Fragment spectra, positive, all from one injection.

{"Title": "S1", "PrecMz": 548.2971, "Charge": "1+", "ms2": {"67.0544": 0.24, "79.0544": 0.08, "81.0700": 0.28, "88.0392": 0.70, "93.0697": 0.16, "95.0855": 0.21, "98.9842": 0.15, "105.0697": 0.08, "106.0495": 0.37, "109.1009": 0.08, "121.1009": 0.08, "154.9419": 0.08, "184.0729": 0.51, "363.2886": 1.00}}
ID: Tentatively the lipid LPS 20:3 (C26H46NO9P, [M+H]+). (p = 0.64). Observed at 368 s.
Peak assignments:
- 363.2886 C23H39O3+
- 184.0729 C5H15NO4P+
- 121.1009 C9H13+
- 109.1009 C8H13+
- 106.0495 C3H8NO3+
- 105.0697 C8H9+
- 98.9842 H4O4P+
- 95.0855 C7H11+
- 93.0697 C7H9+
- 88.0392 C3H6NO2+
- 81.0700 C6H9+
- 79.0544 C6H7+
- 67.0544 C5H7+

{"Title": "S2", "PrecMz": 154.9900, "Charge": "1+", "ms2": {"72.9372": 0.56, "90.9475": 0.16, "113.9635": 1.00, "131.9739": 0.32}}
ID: Likely inorganic or metal-containing ion. (p = 0.80). Observed at 373 s.

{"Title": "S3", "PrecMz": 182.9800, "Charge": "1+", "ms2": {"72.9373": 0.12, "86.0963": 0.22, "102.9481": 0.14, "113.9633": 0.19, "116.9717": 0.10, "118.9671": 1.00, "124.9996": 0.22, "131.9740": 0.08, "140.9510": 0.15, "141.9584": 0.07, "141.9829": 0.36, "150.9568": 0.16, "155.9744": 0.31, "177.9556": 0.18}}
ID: Likely inorganic or metal-containing ion. (p = 0.80). Observed at 376 s.

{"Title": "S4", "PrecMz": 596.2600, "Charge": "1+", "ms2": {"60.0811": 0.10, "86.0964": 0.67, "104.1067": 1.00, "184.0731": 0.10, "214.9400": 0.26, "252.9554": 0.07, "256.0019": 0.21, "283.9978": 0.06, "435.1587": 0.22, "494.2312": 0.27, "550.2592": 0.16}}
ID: Fragments with one fitting formula: 104.1067 C5H14NO+, 86.0964 C5H12N+, 60.0811 C3H10N+. Observed at 367 s.

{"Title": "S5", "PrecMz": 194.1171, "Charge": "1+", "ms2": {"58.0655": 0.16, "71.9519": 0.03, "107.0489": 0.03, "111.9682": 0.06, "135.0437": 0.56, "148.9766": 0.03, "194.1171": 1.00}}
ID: The ion is C11H16NO2+. A better scan would help confirm this. (p = 0.98). Observed at 377 s.
Ranked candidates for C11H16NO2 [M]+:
- (4-carboxyphenyl)methyl-trimethylazanium, C[N+](C)(C)Cc1ccc(C(=O)O)cc1, p=34%
- other, p=66%
Peak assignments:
- 194.1171 C11H16NO2+ (precursor)
- 135.0437 C8H7O2+ loss of C3H9N
- 107.0489 C7H7O+ loss of C4H9NO
- 58.0655 C3H8N+

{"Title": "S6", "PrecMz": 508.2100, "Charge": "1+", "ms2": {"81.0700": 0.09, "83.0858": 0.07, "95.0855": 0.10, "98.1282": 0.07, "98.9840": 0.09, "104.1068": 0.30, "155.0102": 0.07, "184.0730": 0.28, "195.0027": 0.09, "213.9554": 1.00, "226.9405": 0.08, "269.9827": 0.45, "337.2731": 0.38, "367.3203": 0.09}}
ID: Fragments with one fitting formula: 104.1068 C5H14NO+, 95.0855 C7H11+, 83.0858 C6H11+, 81.0700 C6H9+. Observed at 372 s.

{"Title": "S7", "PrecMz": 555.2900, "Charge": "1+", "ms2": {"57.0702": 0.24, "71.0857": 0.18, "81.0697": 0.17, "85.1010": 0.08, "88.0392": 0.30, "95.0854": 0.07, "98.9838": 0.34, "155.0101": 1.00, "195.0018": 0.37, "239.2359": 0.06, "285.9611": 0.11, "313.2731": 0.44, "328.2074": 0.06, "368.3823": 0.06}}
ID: Tentatively the lipid LPI 16:0 (C25H49O12P, [M+H-H2O]+). (p = 0.62). Observed at 371 s.
Peak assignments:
- 313.2731 C19H37O3+
- 239.2359 C16H31O+
- 155.0101 C3H8O5P+
- 98.9838 H4O4P+
- 95.0854 C7H11+
- 85.1010 C6H13+
- 81.0697 C6H9+
- 71.0857 C5H11+
- 57.0702 C4H9+

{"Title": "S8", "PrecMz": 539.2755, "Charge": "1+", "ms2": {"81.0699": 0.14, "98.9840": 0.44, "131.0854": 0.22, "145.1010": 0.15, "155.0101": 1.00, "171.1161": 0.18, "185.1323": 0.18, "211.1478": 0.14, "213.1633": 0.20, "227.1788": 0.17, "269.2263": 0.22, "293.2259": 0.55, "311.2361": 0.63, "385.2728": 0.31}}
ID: Ion formula probably C28H44O8P+. This ion alone may not settle the call. (p = 0.73). Observed at 375 s.
Peak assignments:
- 385.2728 C25H37O3+
- 311.2361 C22H31O+
- 293.2259 C22H29+
- 269.2263 C20H29+
- 227.1788 C17H23+
- 213.1633 C16H21+
- 211.1478 C16H19+
- 185.1323 C14H17+
- 171.1161 C13H15+
- 155.0101 C3H8O5P+
- 145.1010 C11H13+
- 131.0854 C10H11+
- 98.9840 H4O4P+
- 81.0699 C6H9+

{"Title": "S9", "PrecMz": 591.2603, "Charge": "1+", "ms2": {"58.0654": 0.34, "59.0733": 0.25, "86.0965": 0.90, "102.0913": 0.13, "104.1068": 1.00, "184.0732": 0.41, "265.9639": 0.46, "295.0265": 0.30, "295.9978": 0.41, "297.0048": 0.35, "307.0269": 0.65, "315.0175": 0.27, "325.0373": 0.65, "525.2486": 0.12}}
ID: Fragments with one fitting formula: 104.1068 C5H14NO+, 102.0913 C5H12NO+, 86.0965 C5H12N+, 58.0654 C3H8N+. Observed at 373 s.

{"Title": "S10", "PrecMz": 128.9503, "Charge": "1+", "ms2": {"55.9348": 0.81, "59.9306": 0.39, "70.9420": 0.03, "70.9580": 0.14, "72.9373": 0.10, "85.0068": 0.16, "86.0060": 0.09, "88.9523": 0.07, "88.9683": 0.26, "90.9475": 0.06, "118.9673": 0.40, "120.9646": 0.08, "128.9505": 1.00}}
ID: Likely inorganic or metal-containing ion. (p = 0.80). Observed at 372 s.

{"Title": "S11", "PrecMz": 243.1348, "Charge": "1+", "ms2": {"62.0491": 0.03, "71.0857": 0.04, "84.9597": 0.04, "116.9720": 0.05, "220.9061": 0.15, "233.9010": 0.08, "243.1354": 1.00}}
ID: Likely inorganic or metal-containing ion. (p = 0.80). Observed at 369 s.

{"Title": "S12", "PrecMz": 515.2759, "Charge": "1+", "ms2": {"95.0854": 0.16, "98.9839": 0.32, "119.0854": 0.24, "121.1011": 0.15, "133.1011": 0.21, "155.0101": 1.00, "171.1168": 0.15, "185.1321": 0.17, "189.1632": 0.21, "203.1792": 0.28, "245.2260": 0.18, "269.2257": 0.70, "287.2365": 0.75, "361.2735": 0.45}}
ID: Ion formula probably C26H44O8P+. (p = 0.82). Observed at 376 s.
Peak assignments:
- 361.2735 C23H37O3+
- 287.2365 C20H31O+
- 269.2257 C20H29+
- 245.2260 C18H29+
- 203.1792 C15H23+
- 189.1632 C14H21+
- 185.1321 C14H17+
- 171.1168 C13H15+
- 155.0101 C3H8O5P+
- 133.1011 C10H13+
- 121.1011 C9H13+
- 119.0854 C9H11+
- 98.9839 H4O4P+
- 95.0854 C7H11+

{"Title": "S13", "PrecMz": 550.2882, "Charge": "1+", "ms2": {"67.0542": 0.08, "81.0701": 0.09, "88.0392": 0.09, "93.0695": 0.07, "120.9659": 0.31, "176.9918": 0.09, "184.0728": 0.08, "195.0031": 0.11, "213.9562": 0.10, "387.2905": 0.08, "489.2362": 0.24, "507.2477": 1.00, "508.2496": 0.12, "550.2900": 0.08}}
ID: Tentatively the lipid LPE 22:5 (C27H46NO7P, [M+Na]+). (p = 0.67). Observed at 369 s.
Peak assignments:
- 550.2900 C27H46NNaO7P+ (precursor)
- 507.2477 C25H41NaO7P+ loss of C2H5N
- 489.2362 C25H39NaO6P+ loss of C2H7NO
- 195.0031 C3H9NaO6P+
- 176.9918 C3H7NaO5P+
- 93.0695 C7H9+
- 88.0392 C3H6NO2+
- 81.0701 C6H9+
- 67.0542 C5H7+

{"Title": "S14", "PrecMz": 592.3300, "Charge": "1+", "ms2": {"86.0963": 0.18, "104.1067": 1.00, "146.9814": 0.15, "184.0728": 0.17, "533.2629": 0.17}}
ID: Fragments with one fitting formula: 104.1067 C5H14NO+, 86.0963 C5H12N+. Observed at 370 s.

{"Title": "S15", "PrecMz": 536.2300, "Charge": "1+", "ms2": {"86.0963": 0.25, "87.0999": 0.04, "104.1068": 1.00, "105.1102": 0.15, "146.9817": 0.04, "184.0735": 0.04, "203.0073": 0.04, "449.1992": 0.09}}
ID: Fragments with one fitting formula: 104.1068 C5H14NO+, 86.0963 C5H12N+. Observed at 372 s.

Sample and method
Sample origin: Mus musculus
MS platform: Q Exactive
Preparation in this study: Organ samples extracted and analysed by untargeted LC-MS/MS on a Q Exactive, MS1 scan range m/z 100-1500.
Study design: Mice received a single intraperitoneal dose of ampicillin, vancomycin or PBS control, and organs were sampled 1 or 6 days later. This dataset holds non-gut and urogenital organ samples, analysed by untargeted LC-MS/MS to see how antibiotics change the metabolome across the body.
Sex: female
Material: lung
Data set: ABX 3D Mouse Plates 22-28
Accession: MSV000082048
